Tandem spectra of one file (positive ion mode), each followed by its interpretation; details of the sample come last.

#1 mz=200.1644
55.9347	24
69.0700	27	C5H9+ loss of C6H13NO2
70.0652	33	C4H8N+ loss of C7H14O2
71.0857	16	C5H11+ loss of C6H11NO2
72.0808	14	C4H10N+ loss of C7H12O2
84.0444	27	C4H6NO+ loss of C7H16O
84.0808	47	C5H10N+ loss of C6H12O2
86.0964	75	C5H12N+ loss of C6H10O2
88.0393	16	C3H6NO2+ loss of C8H16
98.0602	14	C5H8NO+ loss of C6H14O
98.0964	20	C6H12N+ loss of C5H10O2
110.0713	33
120.0808	9	C8H10N+ loss of C3H12O2
128.9507	49
129.1020	12
135.9454	17
154.0864	21
154.1229	16	C9H16NO+ loss of C2H6O
154.1589	100	C10H20N+ loss of CH2O2
155.0816	23
155.1171	9
158.9607	18
172.0750	12
176.9810	19
182.0813	12
183.0767	18
183.1124	9
200.1644	84	precursor
What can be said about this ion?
Tentative composition C11H22NO2+. Estimated probability 0.89. Elutes at 1.5 min.

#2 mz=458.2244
70.0652	100	C4H8N+
72.0808	12	C4H10N+
83.0604	4	C4H7N2+
84.0444	9	C4H6NO+
84.0809	13	C5H10N+
86.0965	20	C5H12N+
102.0550	3
110.0711	6	C5H8N3+
116.0708	6	C5H10NO2+
127.0866	3
129.1022	18	C6H13N2O+
143.1178	3
173.0923	3
181.0614	4
187.1075	4
215.1390	32	C10H19N2O3+
217.1182	10	C9H17N2O4+
230.1138	4
244.0934	3
244.1295	12	C10H18N3O4+
244.1659	3
458.2269	4	precursor
What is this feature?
The ion is C19H32N5O8+. This scan alone may not settle the call. Estimated probability 0.95. Elutes at 1.8 min.

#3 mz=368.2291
60.0447	13	C2H6NO+
70.0651	7	C4H8N+
72.0808	6	C4H10N+
81.0336	3
83.0604	10	C4H7N2+
84.0444	5	C4H6NO+
84.0808	8	C5H10N+
86.0965	15	C5H12N+
87.0553	5	C3H7N2O+
88.0394	4	C3H6NO2+
93.0449	5	C5H5N2+
95.0604	6	C5H7N2+
110.0713	100	C5H8N3+
115.0501	10	C4H7N2O2+
120.0808	37	C8H10N+
136.0759	5	C8H10NO+
156.0769	9	C6H10N3O2+
157.0610	11	C6H9N2O3+
164.1186	4	C9H14N3+
166.0862	18	C9H12NO2+
175.0718	11	C6H11N2O4+ loss of C11H19N3
178.1337	16	C10H16N3+ loss of C7H14N2O4
203.0663	14
209.1393	6	C10H17N4O+ loss of C7H13NO3
223.1553	23	C11H19N4O+ loss of C6H11NO3
237.1349	8	C11H17N4O2+ loss of C6H13NO2
251.1504	22	C12H19N4O2+ loss of C5H11NO2
368.2294	22	precursor
Annotation?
C17H30N5O4+; most likely C17H29N5O4 as [M+H]+. No structure assigned. Estimated probability 0.94. Elutes at 1.6 min.
Possible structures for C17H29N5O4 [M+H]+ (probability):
  CC(C)CC(NC(=O)C(NC(=O)C(N)Cc1cnc[nH]1)C(C)C)C(=O)O (0.12)
  CCC(C)C(NC(=O)C(NC(=O)C(N)Cc1cnc[nH]1)C(C)C)C(=O)O (0.09)
  something else (0.79)

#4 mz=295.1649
55.0545	3
56.0497	3
60.0447	2
67.0543	3
69.0700	8	C5H9+
70.0652	11	C4H8N+
72.0808	7	C4H10N+
81.0699	3
84.0444	19	C4H6NO+
84.0808	9	C5H10N+
86.0964	63	C5H12N+
93.0698	2
95.0855	3
102.0548	4
103.0542	4	C8H7+ loss of C7H16N2O4
107.0492	4	C7H7O+ loss of C8H16N2O3
120.0808	100	C8H10N+ loss of C7H13NO4
121.0843	2
129.1022	2
130.0653	2
136.0758	4
148.0605	7	C5H10NO4+ loss of C10H13N
159.1129	3
166.0863	11	C9H12NO2+ loss of C6H11NO2
182.0812	4
231.1129	7	C13H15N2O2+ loss of C2H8O2
277.1169	10
Identity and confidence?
C15H23N2O4+; most likely C15H22N2O4 as [M+H]+. No structure assigned. Likely class: Carboxylic acids and derivatives. Estimated probability 0.84. Elutes at 1.3 min.

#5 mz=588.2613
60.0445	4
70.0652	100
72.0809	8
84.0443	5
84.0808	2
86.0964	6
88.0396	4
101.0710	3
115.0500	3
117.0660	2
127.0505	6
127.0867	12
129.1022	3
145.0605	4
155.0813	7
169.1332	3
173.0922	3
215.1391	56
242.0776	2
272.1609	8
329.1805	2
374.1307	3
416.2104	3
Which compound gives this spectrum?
Small ions: 155.0813 C7H11N2O2+, 127.0867 C6H11N2O+, 127.0505 C5H7N2O2+, 86.0964 C5H12N+, 72.0809 C4H10N+, 70.0652 C4H8N+. Elutes at 2.0 min.

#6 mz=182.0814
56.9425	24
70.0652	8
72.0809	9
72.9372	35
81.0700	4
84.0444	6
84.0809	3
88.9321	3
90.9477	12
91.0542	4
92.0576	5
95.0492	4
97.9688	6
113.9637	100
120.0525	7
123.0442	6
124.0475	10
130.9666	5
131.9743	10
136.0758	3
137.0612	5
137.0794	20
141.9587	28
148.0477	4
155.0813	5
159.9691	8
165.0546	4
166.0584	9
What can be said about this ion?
Tentative composition C9H12NO3+. Much of the strong signal is not assigned to this ion. Elutes at 1.7 min.

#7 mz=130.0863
56.0498	4
84.0444	100	C4H6NO+ loss of C2H6O
84.0808	14	C5H10N+ loss of CH2O2
130.0862	3	precursor
Identity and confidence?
Tentatively Pipecolic acid, O=C(O)C1CCCCN1 (C6H11NO2, [M+H]+). Likely class: Carboxylic acids and derivatives. Estimated probability 0.65. Elutes at 1.5 min.
Possible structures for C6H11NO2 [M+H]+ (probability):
  Pipecolic acid, O=C(O)C1CCCCN1 (0.65)
  something else (0.35)

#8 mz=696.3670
60.0447	4	C2H6NO+
70.0652	100	C4H8N+
72.0808	6	C4H10N+
83.0603	4
84.0444	3
86.0964	14	C5H12N+
110.0713	44	C5H8N3+
117.0658	3
127.0866	8	C6H11N2O+
145.0609	3
155.0815	4
156.0768	32	C6H10N3O2+
157.0972	11	C7H13N2O2+
167.0815	16	C8H11N2O2+
185.0922	7	C8H13N2O3+
185.1283	3
213.1235	4	C10H17N2O3+
224.1031	8	C10H14N3O3+
237.1348	2
242.1137	3
255.1452	12	C11H19N4O3+
293.1243	3
311.1351	7	C13H19N4O5+
424.2188	5
442.2297	3
523.2869	4	C24H39N6O7+ loss of C6H11N3O3
541.2975	3
696.3658	10	precursor
Which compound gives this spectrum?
Tentative composition C30H50N9O10+. Estimated probability 0.67. Elutes at 2.2 min.

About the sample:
Species: Mus musculus
Acquired on: Q Exactive
Study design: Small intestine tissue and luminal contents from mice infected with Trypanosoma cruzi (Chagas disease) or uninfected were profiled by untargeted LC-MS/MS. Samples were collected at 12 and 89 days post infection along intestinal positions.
Time: 89 days post infection
Treatment: Trypanosoma cruzi infection
Material: small intestine contents
Method: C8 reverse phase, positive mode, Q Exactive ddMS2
Dataset: Mice GIMap Small-Intestine Positive
